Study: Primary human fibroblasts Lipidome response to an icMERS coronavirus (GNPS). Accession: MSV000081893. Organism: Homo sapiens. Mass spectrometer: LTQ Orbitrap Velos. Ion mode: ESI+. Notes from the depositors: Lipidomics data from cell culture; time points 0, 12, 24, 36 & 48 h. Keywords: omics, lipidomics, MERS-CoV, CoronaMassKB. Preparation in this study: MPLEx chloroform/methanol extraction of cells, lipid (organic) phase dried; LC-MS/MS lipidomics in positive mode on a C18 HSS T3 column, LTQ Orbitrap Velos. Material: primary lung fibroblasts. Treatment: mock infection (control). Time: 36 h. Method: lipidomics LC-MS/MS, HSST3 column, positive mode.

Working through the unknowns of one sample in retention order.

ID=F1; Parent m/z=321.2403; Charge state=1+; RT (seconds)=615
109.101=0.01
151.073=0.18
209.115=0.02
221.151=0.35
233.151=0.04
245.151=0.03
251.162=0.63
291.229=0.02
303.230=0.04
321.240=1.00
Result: Ion formula probably C18H34NaO3+. The call may need more than this one scan. Confidence 0.70.

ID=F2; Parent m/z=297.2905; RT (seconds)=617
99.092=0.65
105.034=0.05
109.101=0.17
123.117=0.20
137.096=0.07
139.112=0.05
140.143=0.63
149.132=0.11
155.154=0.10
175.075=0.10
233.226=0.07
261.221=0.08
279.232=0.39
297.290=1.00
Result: Fragment formulas: 140.143 C9H18N+, 123.117 C9H15+, 99.092 C5H11N2+. Ion C18H37N2O+, likely [M+H]+ of C18H36N2O; structure open. Confidence 0.82.
Candidates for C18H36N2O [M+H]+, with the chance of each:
N-(2,2,6,6-tetramethylpiperidin-4-yl)nonanamide, CCCCCCCCC(=O)NC1CC(C)(C)NC(C)(C)C1 (16%)
CC1(C)CC(OC2CC(C)(C)NC(C)(C)C2)CC(C)(C)N1 (14%)
CC1(C)CCCC(C)(C)N1N1C(C)(C)CC(O)CC1(C)C (10%)
not listed (60%)

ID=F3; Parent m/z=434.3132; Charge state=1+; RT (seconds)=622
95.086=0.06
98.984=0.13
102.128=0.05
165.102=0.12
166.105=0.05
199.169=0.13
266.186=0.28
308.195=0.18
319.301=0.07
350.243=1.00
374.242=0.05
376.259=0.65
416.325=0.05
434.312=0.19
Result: Small ions: 95.086 C7H11+. No confident formula. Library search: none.

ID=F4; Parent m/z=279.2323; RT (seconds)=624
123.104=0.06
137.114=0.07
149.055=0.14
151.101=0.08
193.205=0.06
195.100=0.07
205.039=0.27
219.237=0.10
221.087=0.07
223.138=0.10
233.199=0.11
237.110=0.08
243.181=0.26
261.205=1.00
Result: Composition C18H31O2+; not identified further. This scan alone may not settle the call. Some main peaks are unassigned, so the spectrum may be mixed.

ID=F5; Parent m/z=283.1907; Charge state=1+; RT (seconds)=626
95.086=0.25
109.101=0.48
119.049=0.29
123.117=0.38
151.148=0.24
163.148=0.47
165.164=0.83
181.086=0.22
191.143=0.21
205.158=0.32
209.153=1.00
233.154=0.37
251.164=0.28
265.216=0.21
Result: Precursor loses CH4O to 251.164, C5H8O4 to 151.148. Fragment formulas: 209.153 C13H21O2+, 165.164 C12H21+, 163.148 C12H19+, 109.101 C8H13+. Ion C16H27O4+, likely [M+H]+ of C16H26O4; structure open. Confidence 0.87.

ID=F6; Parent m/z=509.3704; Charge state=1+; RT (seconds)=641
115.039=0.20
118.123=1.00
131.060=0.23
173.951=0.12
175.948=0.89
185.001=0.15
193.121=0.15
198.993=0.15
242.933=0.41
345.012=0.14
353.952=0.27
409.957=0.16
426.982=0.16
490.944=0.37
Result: Small ions: 131.060 C8H7N2+, 118.123 C6H16NO+, 115.039 C5H7O3+. No confident formula. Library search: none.

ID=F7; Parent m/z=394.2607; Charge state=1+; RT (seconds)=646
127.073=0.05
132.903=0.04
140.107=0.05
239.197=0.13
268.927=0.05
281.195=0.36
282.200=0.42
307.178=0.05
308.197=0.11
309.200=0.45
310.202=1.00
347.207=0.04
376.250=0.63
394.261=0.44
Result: Precursor loses H2O to 376.250. Ion formula probably C21H34N3O4+. What was isolated is the M+2 isotope of that ion.

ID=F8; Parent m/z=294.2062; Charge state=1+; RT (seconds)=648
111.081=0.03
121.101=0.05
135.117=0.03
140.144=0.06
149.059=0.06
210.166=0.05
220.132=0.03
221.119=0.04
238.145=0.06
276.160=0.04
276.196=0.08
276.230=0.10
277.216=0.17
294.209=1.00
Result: Precursor loses H2O to 276.196, C4H8 to 238.145. Small ions: 140.144 C9H18N+, 135.117 C10H15+, 121.101 C9H13+. No confident formula. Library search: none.

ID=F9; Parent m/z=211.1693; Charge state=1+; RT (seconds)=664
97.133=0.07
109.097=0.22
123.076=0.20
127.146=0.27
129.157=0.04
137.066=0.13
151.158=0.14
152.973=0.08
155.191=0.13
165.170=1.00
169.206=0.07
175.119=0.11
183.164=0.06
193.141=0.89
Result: Composition C13H23O2+; not identified further. This scan alone may not settle the call. Some main peaks are unassigned, so the spectrum may be mixed.

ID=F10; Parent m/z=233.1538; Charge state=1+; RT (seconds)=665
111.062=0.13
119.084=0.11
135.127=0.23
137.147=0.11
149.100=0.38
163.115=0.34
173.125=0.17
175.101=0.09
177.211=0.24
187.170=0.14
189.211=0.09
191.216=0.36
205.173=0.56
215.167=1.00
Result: Composition C15H21O2+; not identified further. This scan alone may not settle the call. Some main peaks are unassigned, so the spectrum may be mixed.

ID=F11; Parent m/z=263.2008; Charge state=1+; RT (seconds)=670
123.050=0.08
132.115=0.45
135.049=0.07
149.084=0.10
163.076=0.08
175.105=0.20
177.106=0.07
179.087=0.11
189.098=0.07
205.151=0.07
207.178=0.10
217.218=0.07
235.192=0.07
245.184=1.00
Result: Ion formula probably C17H27O2+. This scan alone may not settle the call. Some main peaks are unassigned, so the spectrum may be mixed.

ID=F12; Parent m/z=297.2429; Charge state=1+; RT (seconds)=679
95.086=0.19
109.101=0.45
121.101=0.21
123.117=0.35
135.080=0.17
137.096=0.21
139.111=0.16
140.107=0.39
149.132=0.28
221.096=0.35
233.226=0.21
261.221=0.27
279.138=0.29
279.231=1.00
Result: Precursor loses H2O to 279.231, 2 H2O to 261.221, CH2O2 + H2O to 233.226. Assigned ions: 279.231 C18H31O2+, 109.101 C8H13+. Ion C18H33O3+, likely [M+H]+ of C18H32O3; structure open. Confidence 0.73.

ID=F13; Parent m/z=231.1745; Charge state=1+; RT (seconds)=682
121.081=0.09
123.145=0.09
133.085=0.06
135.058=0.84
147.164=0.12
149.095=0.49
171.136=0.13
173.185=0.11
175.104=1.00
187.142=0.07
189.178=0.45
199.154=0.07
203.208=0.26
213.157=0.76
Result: Composition C16H23O+; not identified further. This scan alone may not settle the call. Some main peaks are unassigned, so the spectrum may be mixed.

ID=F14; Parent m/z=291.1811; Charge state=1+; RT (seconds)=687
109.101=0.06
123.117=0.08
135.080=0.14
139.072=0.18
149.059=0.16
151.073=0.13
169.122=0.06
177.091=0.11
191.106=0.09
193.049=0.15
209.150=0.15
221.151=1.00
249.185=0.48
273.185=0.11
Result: Small ions: 123.117 C9H15+, 109.101 C8H13+. No confident formula. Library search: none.

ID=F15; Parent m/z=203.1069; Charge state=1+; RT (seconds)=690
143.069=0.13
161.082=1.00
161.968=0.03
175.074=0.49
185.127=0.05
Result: Composition C13H15O2+; not identified further. This scan alone may not settle the call. Some main peaks are unassigned, so the spectrum may be mixed.

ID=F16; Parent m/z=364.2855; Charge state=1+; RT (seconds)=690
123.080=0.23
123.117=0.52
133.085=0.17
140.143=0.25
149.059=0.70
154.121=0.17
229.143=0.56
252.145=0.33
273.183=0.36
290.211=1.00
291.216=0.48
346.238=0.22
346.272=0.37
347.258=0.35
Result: Precursor loses NH3 to 347.258. Ion formula probably C22H38NO3+. This scan alone may not settle the call. Confidence 0.83.

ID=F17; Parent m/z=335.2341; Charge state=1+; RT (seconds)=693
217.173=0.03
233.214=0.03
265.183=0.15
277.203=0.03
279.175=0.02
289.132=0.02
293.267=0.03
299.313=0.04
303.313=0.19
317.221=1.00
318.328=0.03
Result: Candidate ion formulas, none certain: C19H31N2O3+ (score 0.55, explains 43%). Top candidate: [M+H]+ of C19H30N2O3. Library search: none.

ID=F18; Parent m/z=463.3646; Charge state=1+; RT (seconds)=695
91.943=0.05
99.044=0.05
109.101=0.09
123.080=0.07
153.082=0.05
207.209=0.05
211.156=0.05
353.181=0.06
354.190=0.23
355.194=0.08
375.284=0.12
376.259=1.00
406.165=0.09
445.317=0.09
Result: Small ions: 109.101 C8H13+, 99.044 C5H7O2+. No confident formula. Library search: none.

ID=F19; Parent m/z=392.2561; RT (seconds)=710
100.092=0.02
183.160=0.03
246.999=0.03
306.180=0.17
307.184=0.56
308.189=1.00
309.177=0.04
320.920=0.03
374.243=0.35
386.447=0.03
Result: Ion C21H34N3O4+, likely [M+H]+ of C21H33N3O4; structure open. This scan alone may not settle the call. Confidence 0.71.

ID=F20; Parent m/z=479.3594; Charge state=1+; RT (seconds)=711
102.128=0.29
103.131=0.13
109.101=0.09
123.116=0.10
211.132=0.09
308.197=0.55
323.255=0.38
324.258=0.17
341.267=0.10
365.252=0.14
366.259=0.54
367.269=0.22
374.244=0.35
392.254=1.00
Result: Small ions: 123.116 C9H15+, 109.101 C8H13+, 102.128 C6H16N+. No confident formula. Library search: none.

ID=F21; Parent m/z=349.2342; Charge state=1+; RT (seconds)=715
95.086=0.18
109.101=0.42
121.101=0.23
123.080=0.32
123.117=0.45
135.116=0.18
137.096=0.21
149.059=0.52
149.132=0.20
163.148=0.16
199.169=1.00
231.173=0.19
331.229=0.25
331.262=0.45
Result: Ion formula probably C19H34NaO4+. This ion alone may not settle the call. Confidence 0.70.

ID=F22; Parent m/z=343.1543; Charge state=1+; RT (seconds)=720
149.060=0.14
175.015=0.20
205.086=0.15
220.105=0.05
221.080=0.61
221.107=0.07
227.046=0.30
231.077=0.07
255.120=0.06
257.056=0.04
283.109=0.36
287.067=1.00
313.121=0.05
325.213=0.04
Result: Probably not a sample metabolite as such: calcium adduct ion, CaC14H27N2O5+. Confidence 0.51.

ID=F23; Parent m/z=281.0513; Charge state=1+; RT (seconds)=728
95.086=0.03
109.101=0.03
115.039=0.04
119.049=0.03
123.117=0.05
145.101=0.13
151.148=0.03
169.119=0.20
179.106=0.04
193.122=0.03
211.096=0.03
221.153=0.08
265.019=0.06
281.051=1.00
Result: Small ions: 115.039 C5H7O3+. No confident formula. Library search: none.

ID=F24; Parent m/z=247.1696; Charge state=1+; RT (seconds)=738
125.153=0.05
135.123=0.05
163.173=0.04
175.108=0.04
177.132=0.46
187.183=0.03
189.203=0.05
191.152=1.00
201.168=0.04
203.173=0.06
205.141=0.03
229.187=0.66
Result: Composition C16H23O2+; not identified further. This scan alone may not settle the call. Some main peaks are unassigned, so the spectrum may be mixed.

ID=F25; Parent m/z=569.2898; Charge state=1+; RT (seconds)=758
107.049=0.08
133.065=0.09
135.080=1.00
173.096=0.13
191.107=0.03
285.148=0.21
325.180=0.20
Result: Main product ions: 285.148 C18H21O3+, 135.080 C9H11O+. Tentatively CC(C)(c1ccc(O)cc1)c1ccc(OCC(O)COc2ccc(C(C)(C)c3ccc(OCC4CO4)cc3)cc2)cc1 or a related isomer (C36H40O6, [M+H]+). Class: Benzene and substituted derivatives. Confidence 0.51.
Candidates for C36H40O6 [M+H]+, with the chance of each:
CC1(C)c2ccc(cc2)OCC(O)COc2ccc(cc2)C(C)(C)c2ccc(cc2)OCC(O)COc2ccc1cc2 (30%)
CC(C)(c1ccc(O)cc1)c1ccc(OCC(O)COc2ccc(C(C)(C)c3ccc(OCC4CO4)cc3)cc2)cc1 (25%)
not listed (45%)

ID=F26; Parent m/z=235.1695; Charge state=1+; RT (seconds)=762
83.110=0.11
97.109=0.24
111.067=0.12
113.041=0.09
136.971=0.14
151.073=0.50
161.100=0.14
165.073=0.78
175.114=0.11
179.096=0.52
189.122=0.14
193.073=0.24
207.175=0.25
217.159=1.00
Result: Precursor loses H2O to 217.159, CO to 207.175. Fragment formulas: 217.159 C15H21O+, 207.175 C14H23O+. Composition C15H23O2+; not identified further. Some main peaks are unassigned, so the spectrum may be mixed.

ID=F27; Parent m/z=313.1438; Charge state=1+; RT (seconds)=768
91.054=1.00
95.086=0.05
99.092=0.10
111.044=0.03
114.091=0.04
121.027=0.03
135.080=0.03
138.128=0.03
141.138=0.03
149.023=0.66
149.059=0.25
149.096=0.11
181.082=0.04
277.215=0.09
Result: Fragments: 149.059 C9H9O2+, 149.023 C8H5O3+, 91.054 C7H7+. Tentatively Benzyl butyl phthalate, CCCCOC(=O)c1ccccc1C(=O)OCc1ccccc1 or a related isomer (C19H20O4, [M+H]+). Class: Benzene and substituted derivatives. Confidence 0.69.
Candidates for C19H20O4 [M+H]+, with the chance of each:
Benzyl butyl phthalate, CCCCOC(=O)c1ccccc1C(=O)OCc1ccccc1 (44%)
not listed (56%)

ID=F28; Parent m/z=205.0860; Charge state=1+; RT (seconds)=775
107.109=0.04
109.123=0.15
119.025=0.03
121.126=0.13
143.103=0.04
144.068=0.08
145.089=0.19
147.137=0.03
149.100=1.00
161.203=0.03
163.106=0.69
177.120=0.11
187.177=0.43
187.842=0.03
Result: Ion formula probably C12H13O3+. This scan alone may not settle the call. Some main peaks are unassigned, so the spectrum may be mixed.

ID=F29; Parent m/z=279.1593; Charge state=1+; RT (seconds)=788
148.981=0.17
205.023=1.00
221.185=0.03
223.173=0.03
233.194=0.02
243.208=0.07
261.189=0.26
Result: Composition C16H23O4+; not identified further. This scan alone may not settle the call. Some main peaks are unassigned, so the spectrum may be mixed.
